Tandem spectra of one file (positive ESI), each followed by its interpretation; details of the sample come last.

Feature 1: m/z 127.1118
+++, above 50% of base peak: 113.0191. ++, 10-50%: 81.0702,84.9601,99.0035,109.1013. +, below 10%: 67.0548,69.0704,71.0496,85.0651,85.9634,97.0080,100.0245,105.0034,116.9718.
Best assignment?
Likely formula C8H14O ([M+H]+, ion C8H15O+). Much of the strong signal is not assigned to this ion. Elutes at 18.6 min.

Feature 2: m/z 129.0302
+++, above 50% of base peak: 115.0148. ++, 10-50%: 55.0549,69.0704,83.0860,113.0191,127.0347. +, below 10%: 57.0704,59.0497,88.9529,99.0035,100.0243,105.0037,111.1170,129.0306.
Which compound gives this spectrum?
No annotation. Elutes at 18.6 min.

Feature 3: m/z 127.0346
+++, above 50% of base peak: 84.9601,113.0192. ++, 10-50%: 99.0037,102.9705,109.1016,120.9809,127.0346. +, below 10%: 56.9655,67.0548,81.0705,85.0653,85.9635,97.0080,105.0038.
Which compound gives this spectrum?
Losses from the precursor: C2H4 to 99.0037. Low-mass fragments fit 67.0548 C5H7+. Elutes at 18.6 min.

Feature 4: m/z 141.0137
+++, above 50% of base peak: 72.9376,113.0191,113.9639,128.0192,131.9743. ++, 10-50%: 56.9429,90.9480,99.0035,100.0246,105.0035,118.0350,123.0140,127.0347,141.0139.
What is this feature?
Likely inorganic or metal-containing ion. This scan alone may not settle the call. Elutes at 18.7 min.

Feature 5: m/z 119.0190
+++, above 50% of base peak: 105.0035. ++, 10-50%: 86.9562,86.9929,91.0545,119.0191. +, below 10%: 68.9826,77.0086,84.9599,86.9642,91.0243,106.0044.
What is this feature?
Reads as magnesium adduct ion (MgC2H7O4+). Elutes at 18.7 min.

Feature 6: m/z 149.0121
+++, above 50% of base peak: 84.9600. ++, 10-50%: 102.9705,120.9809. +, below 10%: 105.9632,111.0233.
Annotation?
Reads as calcium adduct ion (CaC3H9O4+). Elutes at 18.7 min.

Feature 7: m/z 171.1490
+++, above 50% of base peak: 89.0713 [C3H9N2O+],171.1493 [C9H19N2O+ precursor]. ++, 10-50%: 72.0449 [C3H6NO+]. +, below 10%: 55.0548 [C4H7+],57.0704,66.0437,66.0476,69.0704 [C5H9+],83.0860 [C6H11+],84.9601,97.1014 [C7H13+],102.9705,125.1324.
Identity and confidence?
Tentatively 3-Cyclohexyl-1,1-dimethylurea, CN(C)C(=O)NC1CCCCC1 (C9H18N2O, [M+H]+). Elutes at 18.7 min.
Possible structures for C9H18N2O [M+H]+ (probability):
3-Cyclohexyl-1,1-dimethylurea, CN(C)C(=O)NC1CCCCC1: 0.62
not listed: 0.38

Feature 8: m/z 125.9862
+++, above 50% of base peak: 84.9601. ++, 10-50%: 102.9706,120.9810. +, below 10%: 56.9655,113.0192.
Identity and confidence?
Reads as calcium adduct ion (CaC3H4NO2+). Elutes at 18.7 min.

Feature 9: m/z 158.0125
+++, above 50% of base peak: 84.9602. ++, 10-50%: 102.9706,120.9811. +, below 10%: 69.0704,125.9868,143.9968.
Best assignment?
Reads as calcium adduct ion (CaC4H8NO3+). Elutes at 18.7 min.

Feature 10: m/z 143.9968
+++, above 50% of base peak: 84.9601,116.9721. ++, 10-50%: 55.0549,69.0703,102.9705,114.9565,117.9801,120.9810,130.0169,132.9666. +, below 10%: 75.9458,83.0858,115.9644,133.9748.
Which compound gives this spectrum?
Likely inorganic or metal-containing ion. Elutes at 18.7 min.

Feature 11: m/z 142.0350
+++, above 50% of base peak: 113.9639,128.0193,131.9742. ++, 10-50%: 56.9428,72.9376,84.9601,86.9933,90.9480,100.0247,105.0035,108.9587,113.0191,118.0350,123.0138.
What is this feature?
Losses from the precursor: C2H2O to 100.0247. Elutes at 18.7 min.

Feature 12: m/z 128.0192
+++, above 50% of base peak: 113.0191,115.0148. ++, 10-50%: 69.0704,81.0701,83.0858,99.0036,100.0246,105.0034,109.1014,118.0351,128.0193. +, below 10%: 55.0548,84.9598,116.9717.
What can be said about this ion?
Losses from the precursor: CO to 100.0246. Elutes at 18.7 min.

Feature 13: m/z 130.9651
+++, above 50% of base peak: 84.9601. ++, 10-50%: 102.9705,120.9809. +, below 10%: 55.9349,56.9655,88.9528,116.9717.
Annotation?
Likely inorganic or metal-containing ion. Elutes at 18.7 min.

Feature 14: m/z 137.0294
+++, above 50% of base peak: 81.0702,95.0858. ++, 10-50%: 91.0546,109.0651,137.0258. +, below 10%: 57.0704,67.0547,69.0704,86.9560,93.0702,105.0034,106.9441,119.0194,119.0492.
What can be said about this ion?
Low-mass fragments fit 91.0546 C7H7+. Elutes at 18.7 min.

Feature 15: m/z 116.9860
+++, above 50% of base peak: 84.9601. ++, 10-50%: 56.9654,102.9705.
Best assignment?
Likely inorganic or metal-containing ion. Elutes at 18.7 min.

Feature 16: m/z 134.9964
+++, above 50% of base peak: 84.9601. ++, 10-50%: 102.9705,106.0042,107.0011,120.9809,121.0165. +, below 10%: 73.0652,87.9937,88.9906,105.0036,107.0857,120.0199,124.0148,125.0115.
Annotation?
Likely metal adduct ion. Elutes at 18.7 min.

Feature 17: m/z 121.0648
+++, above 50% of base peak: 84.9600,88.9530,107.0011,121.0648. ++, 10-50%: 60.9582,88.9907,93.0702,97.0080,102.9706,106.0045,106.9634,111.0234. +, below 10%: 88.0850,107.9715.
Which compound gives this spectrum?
Best ion formula, uncertain: C8H9O+. The call may need more than this one scan. Much of the strong signal is not assigned to this ion. Elutes at 18.7 min.

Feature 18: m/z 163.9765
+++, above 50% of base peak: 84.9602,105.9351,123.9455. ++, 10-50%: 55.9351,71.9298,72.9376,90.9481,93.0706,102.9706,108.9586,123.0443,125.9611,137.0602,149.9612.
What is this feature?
Likely inorganic or metal-containing ion. Elutes at 18.7 min.

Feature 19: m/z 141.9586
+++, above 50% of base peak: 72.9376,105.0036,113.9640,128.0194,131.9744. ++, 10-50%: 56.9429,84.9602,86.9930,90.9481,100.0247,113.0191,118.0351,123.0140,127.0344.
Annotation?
Reads as iron adduct ion (FeC3H4NO2+). Elutes at 18.7 min.

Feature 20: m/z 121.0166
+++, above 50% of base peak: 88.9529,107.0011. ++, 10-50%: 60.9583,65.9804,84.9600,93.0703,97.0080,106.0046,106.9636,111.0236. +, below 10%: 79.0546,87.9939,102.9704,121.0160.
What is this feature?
No confident match or formula. Elutes at 18.7 min.

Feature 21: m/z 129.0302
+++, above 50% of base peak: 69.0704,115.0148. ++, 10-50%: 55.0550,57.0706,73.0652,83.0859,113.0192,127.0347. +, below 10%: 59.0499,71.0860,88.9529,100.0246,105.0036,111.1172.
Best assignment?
No annotation. Elutes at 18.8 min.

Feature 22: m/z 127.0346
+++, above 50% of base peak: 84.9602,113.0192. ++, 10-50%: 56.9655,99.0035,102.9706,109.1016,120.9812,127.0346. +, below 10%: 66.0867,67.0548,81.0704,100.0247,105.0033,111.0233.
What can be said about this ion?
Losses from the precursor: C2H4 to 99.0035. Low-mass fragments fit 67.0548 C5H7+. Elutes at 18.8 min.

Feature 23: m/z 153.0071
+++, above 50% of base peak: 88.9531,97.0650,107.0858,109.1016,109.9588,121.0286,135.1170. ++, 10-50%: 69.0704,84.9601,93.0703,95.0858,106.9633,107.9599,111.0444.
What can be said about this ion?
Unassigned. Elutes at 18.8 min.

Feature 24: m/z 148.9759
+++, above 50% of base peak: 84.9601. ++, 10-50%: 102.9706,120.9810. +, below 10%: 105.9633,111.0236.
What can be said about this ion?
Losses from the precursor: CO to 120.9810, CH2O2 to 102.9706, CH2O2 + H2O to 84.9601. Elutes at 18.8 min.

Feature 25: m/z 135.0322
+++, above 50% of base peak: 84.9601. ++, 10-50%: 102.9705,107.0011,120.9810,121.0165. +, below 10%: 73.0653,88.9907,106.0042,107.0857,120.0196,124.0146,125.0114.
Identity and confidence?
Reads as magnesium adduct ion (MgC3H11O2S+). Elutes at 18.8 min.

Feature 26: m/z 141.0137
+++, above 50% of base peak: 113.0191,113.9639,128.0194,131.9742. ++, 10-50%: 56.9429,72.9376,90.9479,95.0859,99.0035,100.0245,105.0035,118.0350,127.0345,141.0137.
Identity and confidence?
Likely inorganic or metal-containing ion. This scan alone may not settle the call. Elutes at 18.8 min.

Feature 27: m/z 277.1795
+++, above 50% of base peak: 277.1798 [C17H25O3+ precursor]. ++, 10-50%: 235.1694 [C15H23O2+]. +, below 10%: 56.0503,69.0339 [C4H5O+],100.8598,117.8835,137.0602 [C8H9O2+],167.0773.
What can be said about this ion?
Best ion formula, uncertain: C17H25O3+. Elutes at 18.8 min.
Possible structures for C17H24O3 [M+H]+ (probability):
4-(2,6-dimethoxy-4-pentylphenyl)but-3-en-2-one, CCCCCc1cc(OC)c(C=CC(C)=O)c(OC)c1: 0.13
(3-acetylphenyl) nonanoate, CCCCCCCCC(=O)Oc1cccc(C(C)=O)c1: 0.04
C=C(C)Cc1c(O)cc(C(C)(C)C)c(OC(C)=O)c1C: 0.04
not listed: 0.79

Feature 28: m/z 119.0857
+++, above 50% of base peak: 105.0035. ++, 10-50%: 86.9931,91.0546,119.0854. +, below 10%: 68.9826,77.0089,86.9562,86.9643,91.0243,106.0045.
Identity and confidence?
Best ion formula, uncertain: C9H11+. May be an in-source fragment. Much of the strong signal is not assigned to this ion. Elutes at 18.8 min.

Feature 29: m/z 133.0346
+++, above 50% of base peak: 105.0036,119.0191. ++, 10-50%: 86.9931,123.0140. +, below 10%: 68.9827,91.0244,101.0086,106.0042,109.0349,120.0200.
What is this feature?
Reads as magnesium adduct ion (MgC3H9O4+). Elutes at 18.8 min.

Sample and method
Organism: Pavona decussata
MS platform: ThermoTM Q-ExactiveTM mass spectrometer
Preparation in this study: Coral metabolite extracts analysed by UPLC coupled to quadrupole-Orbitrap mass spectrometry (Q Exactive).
Material: coral
Study: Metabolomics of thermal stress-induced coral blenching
